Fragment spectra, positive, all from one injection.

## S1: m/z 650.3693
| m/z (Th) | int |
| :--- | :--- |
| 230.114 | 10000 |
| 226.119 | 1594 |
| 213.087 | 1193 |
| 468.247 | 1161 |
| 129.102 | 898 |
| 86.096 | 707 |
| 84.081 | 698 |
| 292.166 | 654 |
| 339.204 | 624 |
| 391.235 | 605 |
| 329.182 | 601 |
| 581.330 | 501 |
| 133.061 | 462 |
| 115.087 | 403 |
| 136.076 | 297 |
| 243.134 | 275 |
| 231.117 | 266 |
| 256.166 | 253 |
Small ions: 129.102 C6H13N2O+, 86.096 C5H12N+, 84.081 C5H10N+. Formula: undetermined. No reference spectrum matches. RT 386 s.

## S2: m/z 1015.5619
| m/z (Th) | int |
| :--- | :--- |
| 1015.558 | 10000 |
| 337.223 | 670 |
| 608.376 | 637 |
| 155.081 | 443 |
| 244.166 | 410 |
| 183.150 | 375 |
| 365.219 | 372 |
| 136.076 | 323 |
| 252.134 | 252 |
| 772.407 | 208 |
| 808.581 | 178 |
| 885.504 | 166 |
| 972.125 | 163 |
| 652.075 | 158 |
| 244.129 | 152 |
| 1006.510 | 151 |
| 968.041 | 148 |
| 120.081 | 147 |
Small ions: 155.081 C7H11N2O2+, 136.076 C8H10NO+, 120.081 C8H10N+. Possible markers: 136.076 (tyrosine immonium), 120.081 (phenylalanine immonium). Formula: undetermined. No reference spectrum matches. RT 393 s.

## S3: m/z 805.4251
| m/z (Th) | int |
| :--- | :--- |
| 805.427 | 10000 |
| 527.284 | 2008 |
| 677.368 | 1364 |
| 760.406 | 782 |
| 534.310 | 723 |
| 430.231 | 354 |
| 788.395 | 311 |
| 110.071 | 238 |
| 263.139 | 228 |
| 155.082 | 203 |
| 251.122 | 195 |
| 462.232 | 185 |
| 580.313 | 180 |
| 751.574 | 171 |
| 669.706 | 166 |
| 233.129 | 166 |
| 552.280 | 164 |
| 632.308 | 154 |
Tentative composition C36H62N8NaO9S+. This ion alone may not settle the call. (p = 0.72). RT 398 s.
Peaks: 805.427 C36H62N8NaO9S+ (precursor); 462.232 C20H33N5NaO6+; 155.082 C7H11N2O2+; 110.071 C5H8N3+

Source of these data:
Organism or sample type: Bifidobacterium longum
Instrument: Orbitrap Fusion Lumos
Preparation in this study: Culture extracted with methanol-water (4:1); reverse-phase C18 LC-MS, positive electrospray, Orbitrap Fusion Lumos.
Study design: Bifidobacterium longum was grown for 8 hours with or without a bile salt hydrolase inhibitor (GR-7) and with cholic acid and deoxycholic acid. The study examines how inhibiting bile salt hydrolase changes the metabolome, with media and blank controls.
Method: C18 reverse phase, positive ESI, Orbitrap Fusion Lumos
Time: 8 hours
Extract: methanol-water (4:1)
Treatment: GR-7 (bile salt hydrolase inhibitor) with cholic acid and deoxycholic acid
Material: culture
Title: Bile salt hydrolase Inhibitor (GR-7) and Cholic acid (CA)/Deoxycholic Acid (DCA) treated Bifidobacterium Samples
Tags: Bifidobacterium, Bile Acids, GR-7
Repository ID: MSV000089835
